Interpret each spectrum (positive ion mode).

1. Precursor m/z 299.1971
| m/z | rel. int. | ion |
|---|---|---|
| 58.0655 | 53 | C3H8N+ |
| 68.9363 | 35 |  |
| 81.0700 | 47 | C6H9+ |
| 101.0598 | 91 | C5H9O2+ (C10H18N2O2 lost) |
| 114.8404 | 35 |  |
| 122.0963 | 70 | C8H12N+ (C7H15NO4 lost) |
| 129.0820 | 41 |  |
| 152.1212 | 35 |  |
| 171.1258 | 101 |  |
| 182.1175 | 142 | C10H16NO2+ (C5H11NO2 lost) |
| 254.1755 | 54 | C14H24NO3+ (CH3NO lost) |
| 264.7195 | 43 |  |
| 279.9160 | 46 |  |
| 299.1972 | 999 | C15H27N2O4+ (precursor) |
Ion formula probably C15H27N2O4+. Another ion of the same compound would help confirm this. Eluted at 2.5 min.

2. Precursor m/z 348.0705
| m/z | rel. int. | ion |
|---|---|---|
| 62.9188 | 20 |  |
| 84.0809 | 36 |  |
| 85.0287 | 23 |  |
| 86.0966 | 33 |  |
| 97.0286 | 27 |  |
| 112.0759 | 26 |  |
| 130.0864 | 29 |  |
| 136.0619 | 999 | C5H6N5+ |
| 173.1290 | 45 |  |
| 187.1449 | 25 |  |
| 199.9602 | 32 |  |
| 201.1235 | 25 |  |
| 241.2977 | 23 |  |
| 250.8804 | 57 |  |
| 268.8911 | 178 |  |
| 293.1851 | 45 |  |
| 330.1927 | 38 |  |
| 348.0728 | 31 | C10H15N5O7P+ (precursor) |
[M+H]+ of C10H14N5O7P; best candidate, uncertain: adenosine 5'-monophosphate, Nc1ncnc2c1ncn2C1OC(COP(=O)(O)O)C(O)C1O. Class: Purine nucleotides. Eluted at 0.4 min.
Candidates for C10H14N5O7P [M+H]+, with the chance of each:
  adenosine 5'-monophosphate, Nc1ncnc2c1ncn2C1OC(COP(=O)(O)O)C(O)C1O: 0.60
  7-(5-O-phosphono-ribofuranosyl)-7H-purin-2-amine, N=c1nc2ncn(C3OC(COP(=O)(O)O)C(O)C3O)c2c[nH]1: 0.05
  Alpha-adenosine monophosphate, Nc1ncnc2ncn(C3OC(COP(=O)(O)O)C(O)C3O)c12: 0.04
  2'-Adenylic acid, Nc1ncnc2c1ncn2C1OC(CO)C(O)C1OP(=O)(O)O: 0.03
  something else: 0.28

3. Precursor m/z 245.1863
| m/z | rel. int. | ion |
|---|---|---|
| 54.9477 | 42 |  |
| 67.8967 | 44 |  |
| 84.9994 | 45 |  |
| 86.0967 | 999 | C5H12N+ (C7H13NO3 lost) |
| 131.8519 | 53 |  |
| 228.1596 | 56 | C12H22NO3+ (NH3 lost) |
Likely formula C12H24N2O3 ([M+H]+, ion C12H25N2O3+). Class: Carboxylic acids and derivatives. Eluted at 1.9 min.
Candidates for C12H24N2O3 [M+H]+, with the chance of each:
  Leucylleucine, CC(C)CC(N)C(=O)NC(CC(C)C)C(=O)O: 0.11
  NCCCCCNC(=O)CCCCCC(=O)O (in silico): 0.07
  H-Leu-Ile-OH, CCC(C)C(NC(=O)C(N)CC(C)C)C(=O)O: 0.05
  H-Ile-Leu-OH, CCC(C)C(N)C(=O)NC(CC(C)C)C(=O)O: 0.04
  something else: 0.73

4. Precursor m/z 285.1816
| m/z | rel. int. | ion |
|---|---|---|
| 55.0548 | 32 | C4H7+ |
| 101.0598 | 180 | C5H9O2+ (C9H16N2O2 lost) |
| 108.0812 | 46 | C7H10N+ (C7H15NO4 lost) |
| 168.1019 | 100 | C9H14NO2+ (C5H11NO2 lost) |
| 176.8912 | 40 |  |
| 192.9721 | 36 |  |
| 285.1824 | 999 | C14H25N2O4+ (precursor) |
Ion formula probably C14H25N2O4+. The call may need more than this one scan. Eluted at 2.2 min.

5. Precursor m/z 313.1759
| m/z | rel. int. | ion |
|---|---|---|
| 55.0546 | 55 | C4H7+ |
| 63.9312 | 33 |  |
| 70.0655 | 48 | C4H8N+ |
| 101.0601 | 68 | C5H9O2+ |
| 113.0710 | 50 | C5H9N2O+ |
| 184.0974 | 60 | C9H14NO3+ (C6H11NO2 lost) |
| 195.1134 | 88 | C10H15N2O2+ (C5H10O3 lost) |
| 213.1229 | 125 | C10H17N2O3+ (C5H8O2 lost) |
| 217.0909 | 51 |  |
| 221.8352 | 52 |  |
| 251.0718 | 67 |  |
| 295.0599 | 80 |  |
| 313.1757 | 999 | C15H25N2O5+ (precursor) |
Likely formula C15H24N2O5 ([M+H]+, ion C15H25N2O5+). A better scan would help confirm this. Eluted at 0.5 min.

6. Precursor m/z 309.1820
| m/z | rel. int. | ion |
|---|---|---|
| 55.0547 | 39 | C4H7+ |
| 84.0811 | 40 | C5H10N+ |
| 101.0599 | 74 | C5H9O2+ |
| 109.0764 | 46 | C6H9N2+ |
| 147.0904 | 43 |  |
| 209.1289 | 234 | C11H17N2O2+ (C5H8O2 lost) |
| 210.1304 | 41 |  |
| 284.1747 | 37 |  |
| 296.7252 | 37 |  |
| 309.1805 | 999 | C16H25N2O4+ (precursor) |
Ion formula probably C16H25N2O4+. Eluted at 2.3 min.

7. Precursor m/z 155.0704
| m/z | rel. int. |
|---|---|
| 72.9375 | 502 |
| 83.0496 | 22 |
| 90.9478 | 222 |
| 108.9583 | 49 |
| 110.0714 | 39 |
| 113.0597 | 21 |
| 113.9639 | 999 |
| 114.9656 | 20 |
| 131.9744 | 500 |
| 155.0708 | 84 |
Composition C8H11O3+; not identified further. Some main peaks are unassigned, so the spectrum may be mixed. Eluted at 2.7 min.

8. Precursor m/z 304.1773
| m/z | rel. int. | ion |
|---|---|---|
| 66.0493 | 47 |  |
| 72.0448 | 188 | C3H6NO+ |
| 72.0811 | 85 | C4H10N+ |
| 77.0274 | 56 |  |
| 88.0396 | 101 | C3H6NO2+ |
| 118.0500 | 999 | C4H8NO3+ (C10H18O3 lost) |
| 144.0808 | 77 | C10H10N+ (C4H16O6 lost) |
| 156.0661 | 92 | C7H10NO3+ (C7H16O3 lost) |
| 159.0930 | 55 |  |
| 188.0706 | 179 | C11H10NO2+ (C3H16O4 lost) |
| 205.0973 | 121 |  |
| 220.0814 | 91 | C8H14NO6+ (C6H12 lost) |
| 258.1692 | 74 |  |
Ion formula probably C14H26NO6+. Eluted at 2.3 min.
Candidates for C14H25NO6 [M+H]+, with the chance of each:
  CC(C)(C)OC(=O)CN(CC(=O)O)CC(=O)OC(C)(C)C: 0.23
  something else: 0.77

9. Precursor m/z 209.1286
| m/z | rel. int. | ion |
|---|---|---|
| 55.0549 | 66 | C4H7+ (C7H10N2O2 lost) |
| 109.0764 | 53 | C6H9N2+ (C5H8O2 lost) |
| 147.0921 | 89 | C9H11N2+ (C2H6O2 lost) |
| 149.0595 | 91 | C9H9O2+ (C2H8N2 lost) |
| 186.9659 | 111 |  |
| 192.0667 | 60 |  |
| 209.1289 | 999 | C11H17N2O2+ (precursor) |
Ion formula probably C11H17N2O2+. Eluted at 1.0 min.

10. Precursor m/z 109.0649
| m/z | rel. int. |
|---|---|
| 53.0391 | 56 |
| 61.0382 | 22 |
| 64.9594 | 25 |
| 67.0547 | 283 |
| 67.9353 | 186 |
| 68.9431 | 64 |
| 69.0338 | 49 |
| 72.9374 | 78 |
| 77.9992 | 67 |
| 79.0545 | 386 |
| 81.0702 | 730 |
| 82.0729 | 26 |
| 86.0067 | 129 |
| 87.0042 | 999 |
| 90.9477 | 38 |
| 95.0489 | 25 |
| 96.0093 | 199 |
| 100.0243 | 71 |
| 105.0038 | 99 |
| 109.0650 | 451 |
Composition C7H9O+; not identified further. A better scan would help confirm this. Eluted at 2.2 min.

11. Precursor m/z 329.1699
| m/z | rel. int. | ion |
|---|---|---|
| 55.0547 | 49 | C4H7+ |
| 70.0655 | 88 | C4H8N+ |
| 75.1002 | 52 |  |
| 87.0445 | 68 | C4H7O2+ |
| 94.9333 | 55 |  |
| 100.0765 | 74 | C5H10NO+ |
| 101.0598 | 110 | C5H9O2+ |
| 112.0759 | 142 | C6H10NO+ |
| 118.0862 | 55 | C5H12NO2+ |
| 130.0866 | 141 | C6H12NO2+ (C9H13NO4 lost) |
| 136.0619 | 68 |  |
| 148.0753 | 67 | C9H10NO+ (C6H15NO5 lost) |
| 166.0863 | 135 | C9H12NO2+ (C6H13NO4 lost) |
| 194.0811 | 136 | C10H12NO3+ (C5H13NO3 lost) |
| 208.0976 | 95 | C11H14NO3+ (C4H11NO3 lost) |
| 270.1725 | 79 |  |
| 275.1397 | 174 | C15H19N2O3+ (3 H2O lost) |
| 293.1509 | 109 | C15H21N2O4+ (2 H2O lost) |
| 310.1299 | 78 |  |
| 311.1611 | 94 | C15H23N2O5+ (H2O lost) |
| 327.3581 | 61 |  |
| 329.1714 | 999 | C15H25N2O6+ (precursor) |
Ion formula probably C15H25N2O6+. A better scan would help confirm this. Eluted at 0.5 min.

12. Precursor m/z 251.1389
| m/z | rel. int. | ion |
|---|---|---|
| 55.0549 | 38 | C4H7+ (C9H12N2O3 lost) |
| 83.0491 | 32 | C5H7O+ (C8H12N2O2 lost) |
| 84.0811 | 30 | C5H10N+ (C8H9NO3 lost) |
| 101.0595 | 96 | C5H9O2+ (C8H10N2O lost) |
| 136.0620 | 75 |  |
| 149.0605 | 53 | C9H9O2+ (C4H10N2O lost) |
| 150.0920 | 96 | C9H12NO+ (C4H7NO2 lost) |
| 151.0865 | 68 | C8H11N2O+ (C5H8O2 lost) |
| 152.0703 | 56 | C8H10NO2+ (C5H9NO lost) |
| 154.8242 | 35 |  |
| 176.0923 | 40 |  |
| 188.9252 | 37 |  |
| 189.1033 | 41 | C11H13N2O+ (C2H6O2 lost) |
| 207.2338 | 39 |  |
| 232.1546 | 175 |  |
| 233.1284 | 56 | C13H17N2O2+ (H2O lost) |
| 233.1582 | 42 |  |
| 251.1396 | 999 | C13H19N2O3+ (precursor) |
Ion formula probably C13H19N2O3+. Another ion of the same compound would help confirm this. Eluted at 0.5 min.

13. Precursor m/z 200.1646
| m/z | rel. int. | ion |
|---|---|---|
| 59.9293 | 45 |  |
| 84.0812 | 66 | C5H10N+ (C6H12O2 lost) |
| 105.0698 | 114 | C8H9+ (C3H13NO2 lost) |
| 107.1061 | 49 |  |
| 154.1593 | 813 | C10H20N+ (CH2O2 lost) |
| 176.9811 | 253 |  |
| 177.9576 | 63 |  |
| 200.1647 | 999 | C11H22NO2+ (precursor) |
[M+H]+ of C11H21NO2; a weak lead is 1-hexylpyrrolidine-2-carboxylic acid, CCCCCCN1CCCC1C(=O)O or something close to it. Class: Carboxylic acids and derivatives. Eluted at 2.2 min.
Candidates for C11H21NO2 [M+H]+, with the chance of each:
  1-hexylpyrrolidine-2-carboxylic acid, CCCCCCN1CCCC1C(=O)O: 0.13
  6-pentylpiperidine-2-carboxylic acid, CCCCCC1CCCC(C(=O)O)N1: 0.06
  1-pentylpiperidine-2-carboxylic acid, CCCCCN1CCCCC1C(=O)O (in silico): 0.03
  something else: 0.78

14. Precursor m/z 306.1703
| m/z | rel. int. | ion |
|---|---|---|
| 96.0809 | 121 | C6H10N+ |
| 110.0970 | 51 | C7H12N+ (C10H12O4 lost) |
| 111.1044 | 999 |  |
| 145.1011 | 59 | C11H13+ (C6H11NO4 lost) |
| 299.3401 | 62 |  |
| 306.1714 | 679 | C17H24NO4+ (precursor) |
Likely formula C17H23NO4 ([M+H]+, ion C17H24NO4+). Eluted at 2.9 min.

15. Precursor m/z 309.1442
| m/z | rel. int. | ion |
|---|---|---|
| 51.0168 | 56 |  |
| 56.0247 | 65 |  |
| 58.0269 | 61 |  |
| 70.0656 | 117 | C4H8N+ |
| 84.0811 | 136 | C5H10N+ |
| 101.0600 | 112 | C5H9O2+ |
| 110.0605 | 74 | C6H8NO+ (C9H13NO4 lost) |
| 120.0805 | 89 | C8H10N+ (C7H11NO5 lost) |
| 122.0091 | 65 | C2H4NO5+ (C13H17N lost) |
| 160.0763 | 68 | C10H10NO+ (C5H11NO4 lost) |
| 223.1086 | 129 | C11H15N2O3+ (C4H6O2 lost) |
| 264.1695 | 101 |  |
| 265.1189 | 240 | C13H17N2O4+ (C2H4O lost) |
| 278.1064 | 71 |  |
| 289.0393 | 74 |  |
| 292.1170 | 107 |  |
| 297.7977 | 84 |  |
| 309.1449 | 999 | C15H21N2O5+ (precursor) |
Ion formula probably C15H21N2O5+. A better scan would help confirm this. Eluted at 0.5 min.

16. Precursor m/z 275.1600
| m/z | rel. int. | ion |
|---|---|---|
| 84.0810 | 191 | C5H10N+ (C7H13NO5 lost) |
| 87.0442 | 75 | C4H7O2+ (C8H16N2O3 lost) |
| 100.0758 | 166 | C5H10NO+ (C7H13NO4 lost) |
| 101.0596 | 268 | C5H9O2+ (C7H14N2O3 lost) |
| 112.0758 | 208 | C6H10NO+ (C6H13NO4 lost) |
| 118.0866 | 104 | C5H12NO2+ (C7H11NO3 lost) |
| 128.0708 | 186 | C6H10NO2+ (C6H13NO3 lost) |
| 130.0865 | 231 | C6H12NO2+ (C6H11NO3 lost) |
| 138.0547 | 66 | C7H8NO2+ (C5H15NO3 lost) |
| 140.0711 | 313 | C7H10NO2+ (C5H13NO3 lost) |
| 154.9419 | 83 |  |
| 159.0283 | 132 | C6H7O5+ (C6H16N2 lost) |
| 160.0972 | 110 | C7H14NO3+ (C5H9NO2 lost) |
| 172.9519 | 153 |  |
| 190.1070 | 54 | C8H16NO4+ (C4H7NO lost) |
| 190.9633 | 59 |  |
| 216.1236 | 93 | C10H18NO4+ (C2H5NO lost) |
| 252.9179 | 184 |  |
| 256.1549 | 79 |  |
| 258.1354 | 57 |  |
| 270.9298 | 105 |  |
| 275.1613 | 999 | C12H23N2O5+ (precursor) |
Ion formula probably C12H23N2O5+. Another ion of the same compound would help confirm this. Eluted at 0.5 min.

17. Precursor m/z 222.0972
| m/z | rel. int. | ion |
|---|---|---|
| 55.0548 | 198 | C4H7+ (C4H9NO6 lost) |
| 59.0496 | 35 |  |
| 83.0495 | 124 | C5H7O+ (C3H9NO5 lost) |
| 87.0443 | 189 | C4H7O2+ (C4H9NO4 lost) |
| 96.0446 | 63 | C5H6NO+ (C3H10O5 lost) |
| 101.0598 | 429 | C5H9O2+ (C3H7NO4 lost) |
| 106.0650 | 56 | C7H8N+ (CH8O6 lost) |
| 123.0556 | 60 |  |
| 124.0395 | 999 | C6H6NO2+ (C2H10O4 lost) |
| 124.0758 | 265 | C7H10NO+ (CH6O5 lost) |
| 138.0552 | 165 | C7H8NO2+ (CH8O4 lost) |
| 138.0909 | 52 |  |
| 139.0865 | 31 |  |
| 152.0702 | 41 |  |
| 177.1018 | 51 |  |
| 179.0810 | 42 |  |
| 180.0651 | 34 |  |
| 180.1017 | 40 |  |
| 192.0882 | 34 |  |
| 203.9112 | 42 |  |
| 205.0977 | 37 |  |
| 206.0809 | 48 |  |
Ion formula probably C8H16NO6+. Eluted at 0.4 min.

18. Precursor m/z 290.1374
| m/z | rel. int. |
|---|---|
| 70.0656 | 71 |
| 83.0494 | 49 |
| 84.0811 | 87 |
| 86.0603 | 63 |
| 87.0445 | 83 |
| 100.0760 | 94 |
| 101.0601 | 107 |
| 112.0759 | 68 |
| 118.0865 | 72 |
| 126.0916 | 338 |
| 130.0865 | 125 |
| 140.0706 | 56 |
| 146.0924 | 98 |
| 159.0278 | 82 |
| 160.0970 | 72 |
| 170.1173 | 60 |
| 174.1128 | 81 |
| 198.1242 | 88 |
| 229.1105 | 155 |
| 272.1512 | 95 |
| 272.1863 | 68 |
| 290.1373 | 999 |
Fragments with one fitting formula: 174.1128 C8H16NO3+, 160.0970 C7H14NO3+, 146.0924 C5H12N3O2+, 140.0706 C7H10NO2+, 130.0865 C6H12NO2+, 126.0916 C7H12NO+, 118.0865 C5H12NO2+, 112.0759 C6H10NO+, 101.0601 C5H9O2+, 100.0760 C5H10NO+, 87.0445 C4H7O2+, 86.0603 C4H8NO+, 84.0811 C5H10N+, 83.0494 C5H7O+, 70.0656 C4H8N+. Possible markers: 84.0811 (lysine or pipecolate immonium), 70.0656 (proline immonium). Eluted at 0.4 min.

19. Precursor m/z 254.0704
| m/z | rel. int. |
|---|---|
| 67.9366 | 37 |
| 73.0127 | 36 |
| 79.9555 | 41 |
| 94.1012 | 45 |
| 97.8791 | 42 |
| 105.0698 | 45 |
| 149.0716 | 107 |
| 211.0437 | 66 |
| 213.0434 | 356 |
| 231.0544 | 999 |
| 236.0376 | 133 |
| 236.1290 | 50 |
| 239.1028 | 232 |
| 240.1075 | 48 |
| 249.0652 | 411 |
Likely metal adduct ion. Eluted at 2.7 min.

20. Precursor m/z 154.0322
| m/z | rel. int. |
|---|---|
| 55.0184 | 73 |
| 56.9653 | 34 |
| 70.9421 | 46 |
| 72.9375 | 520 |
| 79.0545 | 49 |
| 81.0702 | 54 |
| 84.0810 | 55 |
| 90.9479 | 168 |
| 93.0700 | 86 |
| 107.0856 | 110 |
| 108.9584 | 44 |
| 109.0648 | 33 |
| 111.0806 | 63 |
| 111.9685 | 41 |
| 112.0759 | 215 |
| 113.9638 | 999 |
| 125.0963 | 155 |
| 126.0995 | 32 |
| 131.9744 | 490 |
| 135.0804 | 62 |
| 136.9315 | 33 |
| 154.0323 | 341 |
Composition C7H8NOS+; not identified further. Possibly formed in the source. Some main peaks are unassigned, so the spectrum may be mixed. Eluted at 2.5 min.

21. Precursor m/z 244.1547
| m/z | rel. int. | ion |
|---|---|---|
| 55.0854 | 46 |  |
| 70.0656 | 734 | C4H8N+ (C8H14O4 lost) |
| 77.0455 | 49 |  |
| 86.0966 | 492 | C5H12N+ (C7H10O4 lost) |
| 88.8805 | 51 |  |
| 130.0864 | 248 | C6H12NO2+ (C6H10O2 lost) |
| 143.0762 | 56 |  |
| 166.0691 | 73 |  |
| 166.1755 | 63 |  |
| 197.1284 | 66 |  |
| 227.0852 | 999 |  |
| 244.1542 | 470 | C12H22NO4+ (precursor) |
Composition C12H22NO4+; not identified further. A better scan would help confirm this. Eluted at 2.2 min.

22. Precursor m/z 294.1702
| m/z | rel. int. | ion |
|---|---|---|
| 87.0446 | 213 | C4H7O2+ |
| 167.1548 | 63 |  |
| 190.1236 | 267 | C12H16NO+ (C4H8O3 lost) |
| 208.1348 | 258 |  |
| 217.8012 | 66 |  |
| 249.8448 | 60 |  |
| 294.1705 | 999 | C16H24NO4+ (precursor) |
Composition C16H24NO4+; not identified further. A better scan would help confirm this. Eluted at 2.3 min.

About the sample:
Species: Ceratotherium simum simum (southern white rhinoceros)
MS platform: Q Exactive
Run details: method: C18 reverse phase, positive ESI, Q Exactive; material: feces; latitude and longitude as deposited: 32.88 N, 117.23 W; extract: methanol-water (1:1); setting: zoo; health: healthy; sex: female
Dataset: SD Zoo - Rhino fecal samples 2019
